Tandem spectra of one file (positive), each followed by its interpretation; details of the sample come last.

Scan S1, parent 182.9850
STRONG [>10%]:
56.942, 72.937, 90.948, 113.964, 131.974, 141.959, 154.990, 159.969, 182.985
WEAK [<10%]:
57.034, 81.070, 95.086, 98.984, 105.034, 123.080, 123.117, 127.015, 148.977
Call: Likely inorganic or metal-containing ion. A better scan would help confirm this. (p = 0.78). Retention 362 s.

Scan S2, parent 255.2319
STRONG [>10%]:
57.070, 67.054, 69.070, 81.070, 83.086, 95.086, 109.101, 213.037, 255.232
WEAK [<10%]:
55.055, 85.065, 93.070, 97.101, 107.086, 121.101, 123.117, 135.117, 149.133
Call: Peaks explained: 95.086 C7H11+, 81.070 C6H9+, 69.070 C5H9+. The ion is C16H31O2+. Retention 366 s.

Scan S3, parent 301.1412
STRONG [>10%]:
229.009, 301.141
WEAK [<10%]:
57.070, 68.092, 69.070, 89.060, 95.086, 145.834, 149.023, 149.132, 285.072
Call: Fragment formulas: 149.023 C8H5O3+, 69.070 C5H9+, 57.070 C4H9+. Ion C16H22NaO4+, likely [M+Na]+ of C16H22O4; structure open. (p = 0.94). Retention 358 s.
Chance of each structure for C16H22O4 [M+Na]+: Dibutyl phthalate, CCCCOC(=O)c1ccccc1C(=O)OCCCC (30%); Diisobutyl phthalate, CC(C)COC(=O)c1ccccc1C(=O)OCC(C)C (23%); Dibutyl terephthalate, CCCCOC(=O)c1ccc(C(=O)OCCCC)cc1 (11%); bis(2-methylpropyl) benzene-1,4-dicarboxylate, CC(C)COC(=O)c1ccc(C(=O)OCC(C)C)cc1 (4%); something else (32%)

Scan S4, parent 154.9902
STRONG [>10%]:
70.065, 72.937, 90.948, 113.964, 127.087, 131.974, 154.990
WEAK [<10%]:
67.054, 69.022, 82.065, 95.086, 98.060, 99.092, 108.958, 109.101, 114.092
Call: Likely inorganic or metal-containing ion. (p = 0.80). Retention 361 s.

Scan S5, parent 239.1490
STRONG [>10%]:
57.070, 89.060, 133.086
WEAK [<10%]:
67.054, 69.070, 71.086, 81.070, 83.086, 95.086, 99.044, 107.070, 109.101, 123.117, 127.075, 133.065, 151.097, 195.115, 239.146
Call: Fragment formulas: 133.086 C6H13O3+, 95.086 C7H11+, 89.060 C4H9O2+, 57.070 C4H9+. [M+H]+ of C10H22O6, probably pentaethylene glycol, OCCOCCOCCOCCOCCO. Class: Organooxygen compounds. (p = 0.85). Retention 365 s.
Chance of each structure for C10H22O6 [M+H]+: pentaethylene glycol, OCCOCCOCCOCCOCCO (85%); something else (15%)

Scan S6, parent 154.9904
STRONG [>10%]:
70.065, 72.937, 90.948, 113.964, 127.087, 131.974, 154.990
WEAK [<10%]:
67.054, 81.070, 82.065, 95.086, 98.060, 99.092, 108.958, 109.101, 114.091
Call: Likely inorganic or metal-containing ion. (p = 0.80). Retention 367 s.

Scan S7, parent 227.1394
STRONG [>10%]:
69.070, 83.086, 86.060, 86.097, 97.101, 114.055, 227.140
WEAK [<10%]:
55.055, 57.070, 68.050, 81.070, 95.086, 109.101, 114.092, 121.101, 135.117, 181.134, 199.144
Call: Peaks explained: 86.097 C5H12N+, 86.060 C4H8NO+, 69.070 C5H9+. Tentatively cyclo(L-Leu-L-4-Hyp), CC(C)CC1NC(=O)C2CC(O)CN2C1=O or a related isomer (C11H18N2O3, [M+H]+). Class: Carboxylic acids and derivatives. (p = 0.52). Retention 366 s.
Chance of each structure for C11H18N2O3 [M+H]+: cyclo(L-Leu-L-4-Hyp), CC(C)CC1NC(=O)C2CC(O)CN2C1=O (11%); CC(C)CC1NC(=O)C2C(O)CCN2C1=O (6%); CCC(C)C1NC(=O)C2CC(O)CN2C1=O (5%); CCC(C)C1NC(=O)C2C(O)CCN2C1=O (5%); something else (73%)

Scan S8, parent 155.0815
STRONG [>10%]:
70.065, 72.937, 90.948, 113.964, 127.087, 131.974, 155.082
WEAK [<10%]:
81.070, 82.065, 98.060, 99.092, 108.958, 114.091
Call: Losses from the precursor: CO to 127.087. Fragments: 127.087 C6H11N2O+, 70.065 C4H8N+. The ion is C7H11N2O2+. Some main peaks are unassigned, so the spectrum may be mixed. Retention 362 s.

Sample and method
Sample origin: Labrenzia alba
Mass spectrometer: Q Exactive Plus
Preparation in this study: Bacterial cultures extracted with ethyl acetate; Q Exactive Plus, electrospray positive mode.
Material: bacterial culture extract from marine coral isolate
Method: Q Exactive Plus, positive ESI
Extract: ethyl acetate
Study: 18 Bacterial Strains 03092020
